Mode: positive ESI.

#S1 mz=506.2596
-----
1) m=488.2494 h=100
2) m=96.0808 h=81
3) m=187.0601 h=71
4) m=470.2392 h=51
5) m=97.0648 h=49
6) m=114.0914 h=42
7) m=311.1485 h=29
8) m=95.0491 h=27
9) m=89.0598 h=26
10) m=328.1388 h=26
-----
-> By mass alone: 114.0914 C6H12NO+, 97.0648 C6H9O+, 96.0808 C6H10N+, 95.0491 C6H7O+, 89.0598 C4H9O2+. Often a marker: 89.0598 (polyethylene glycol unit); isomers are possible. RT 4.1 min.

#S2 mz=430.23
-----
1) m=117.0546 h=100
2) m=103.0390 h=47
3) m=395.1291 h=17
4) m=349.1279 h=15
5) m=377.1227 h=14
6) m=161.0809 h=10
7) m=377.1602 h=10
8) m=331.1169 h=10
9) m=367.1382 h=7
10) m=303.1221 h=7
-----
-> By mass alone: 161.0809 C7H13O4+, 117.0546 C5H9O3+, 103.0390 C4H7O3+. RT 4.5 min.

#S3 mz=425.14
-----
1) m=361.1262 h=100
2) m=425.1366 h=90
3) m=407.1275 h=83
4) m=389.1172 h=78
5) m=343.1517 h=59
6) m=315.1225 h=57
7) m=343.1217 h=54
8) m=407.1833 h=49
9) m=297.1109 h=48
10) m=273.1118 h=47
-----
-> Reads as calcium adduct ion (CaC15H31NO8S+). This scan alone may not settle the call. Confidence 0.66. RT 4.2 min.

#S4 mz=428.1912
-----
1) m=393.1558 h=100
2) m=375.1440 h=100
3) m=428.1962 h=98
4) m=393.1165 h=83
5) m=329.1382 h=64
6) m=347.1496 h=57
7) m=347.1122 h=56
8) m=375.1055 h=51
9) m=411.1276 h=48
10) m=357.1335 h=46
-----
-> Unknown. RT 4.2 min.

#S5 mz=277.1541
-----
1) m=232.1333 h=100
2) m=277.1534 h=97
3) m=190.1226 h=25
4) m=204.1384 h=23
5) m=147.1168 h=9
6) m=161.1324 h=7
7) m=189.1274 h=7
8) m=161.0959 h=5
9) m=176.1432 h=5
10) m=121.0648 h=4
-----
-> By mass alone: 161.1324 C12H17+, 147.1168 C11H15+. RT 4.4 min.

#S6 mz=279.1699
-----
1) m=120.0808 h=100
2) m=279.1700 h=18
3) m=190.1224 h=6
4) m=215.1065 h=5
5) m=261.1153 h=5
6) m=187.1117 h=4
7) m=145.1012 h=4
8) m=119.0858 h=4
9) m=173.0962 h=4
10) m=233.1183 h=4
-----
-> By mass alone: 120.0808 C8H10N+. Often a marker: 120.0808 (phenylalanine immonium); isomers are possible. RT 4.3 min.

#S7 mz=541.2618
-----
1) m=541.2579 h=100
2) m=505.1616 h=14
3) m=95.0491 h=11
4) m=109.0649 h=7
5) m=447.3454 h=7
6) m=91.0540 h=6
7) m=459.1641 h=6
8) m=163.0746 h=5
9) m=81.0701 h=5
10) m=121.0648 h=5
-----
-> By mass alone: 121.0648 C8H9O+, 109.0649 C7H9O+, 95.0491 C6H7O+, 91.0540 C7H7+, 81.0701 C6H9+. Often a marker: 91.0540 (benzyl or tropylium); isomers are possible. RT 4.3 min.

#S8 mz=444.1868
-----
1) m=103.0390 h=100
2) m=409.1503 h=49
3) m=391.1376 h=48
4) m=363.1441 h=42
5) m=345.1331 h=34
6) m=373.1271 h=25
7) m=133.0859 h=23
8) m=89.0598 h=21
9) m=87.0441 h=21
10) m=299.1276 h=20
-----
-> By mass alone: 133.0859 C6H13O3+, 103.0390 C4H7O3+, 89.0598 C4H9O2+, 87.0441 C4H7O2+. Often a marker: 133.0859 (polyethylene glycol unit), 89.0598 (polyethylene glycol unit); isomers are possible. RT 4.4 min.

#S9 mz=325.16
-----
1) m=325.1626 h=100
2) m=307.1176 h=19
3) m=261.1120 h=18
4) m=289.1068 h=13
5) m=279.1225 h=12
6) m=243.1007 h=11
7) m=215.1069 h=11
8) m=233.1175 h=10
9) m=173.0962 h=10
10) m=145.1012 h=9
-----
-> Reads as calcium adduct ion (CaC12H31NO4S+). Confidence 0.61. RT 4.4 min.

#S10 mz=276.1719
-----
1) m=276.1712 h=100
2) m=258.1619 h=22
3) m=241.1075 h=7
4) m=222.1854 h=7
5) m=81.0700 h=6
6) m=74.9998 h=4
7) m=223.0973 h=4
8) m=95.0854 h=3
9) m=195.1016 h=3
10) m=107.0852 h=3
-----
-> By mass alone: 107.0852 C8H11+, 95.0854 C7H11+, 81.0700 C6H9+. RT 4.5 min.

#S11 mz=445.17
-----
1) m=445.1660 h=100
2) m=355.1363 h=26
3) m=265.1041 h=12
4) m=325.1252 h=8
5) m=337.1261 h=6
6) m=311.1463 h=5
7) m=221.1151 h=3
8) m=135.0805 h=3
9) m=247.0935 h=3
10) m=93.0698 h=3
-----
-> By mass alone: 135.0805 C9H11O+, 93.0698 C7H9+. RT 4.4 min.

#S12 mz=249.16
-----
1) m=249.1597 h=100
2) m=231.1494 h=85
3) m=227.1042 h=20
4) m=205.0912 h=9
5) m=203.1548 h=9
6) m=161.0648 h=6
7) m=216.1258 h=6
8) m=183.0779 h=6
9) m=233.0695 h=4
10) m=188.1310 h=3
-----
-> Unknown. RT 4.1 min.

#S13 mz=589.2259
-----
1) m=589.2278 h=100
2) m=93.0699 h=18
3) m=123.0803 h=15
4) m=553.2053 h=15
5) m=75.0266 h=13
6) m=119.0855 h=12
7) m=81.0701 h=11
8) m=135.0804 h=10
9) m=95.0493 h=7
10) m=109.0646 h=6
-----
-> By mass alone: 135.0804 C9H11O+, 123.0803 C8H11O+, 119.0855 C9H11+, 109.0646 C7H9O+, 95.0493 C6H7O+, 93.0699 C7H9+, 81.0701 C6H9+. RT 4.1 min.

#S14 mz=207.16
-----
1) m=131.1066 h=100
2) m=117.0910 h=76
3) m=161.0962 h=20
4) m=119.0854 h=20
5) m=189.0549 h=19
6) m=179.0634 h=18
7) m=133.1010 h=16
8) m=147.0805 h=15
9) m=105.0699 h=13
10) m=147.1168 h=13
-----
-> By mass alone: 147.1168 C11H15+, 133.1010 C10H13+, 131.1066 C7H15O2+, 117.0910 C6H13O2+. RT 4.5 min.

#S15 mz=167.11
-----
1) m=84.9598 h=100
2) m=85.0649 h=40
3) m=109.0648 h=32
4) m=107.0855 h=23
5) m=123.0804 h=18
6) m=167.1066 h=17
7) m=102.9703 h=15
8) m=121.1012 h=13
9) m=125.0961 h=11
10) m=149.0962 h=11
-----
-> No annotation. RT 4.3 min.

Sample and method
Source given for the study: environmental samples
MS platform: Q Exactive
Extract: PPL solid phase extraction
Setting: coral reef
Material: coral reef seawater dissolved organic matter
Project: Coral Reef DOM - HRAMP
Tags: Coral reef, DOM, Dissolved Organic Matter, Environmental Metabolomics
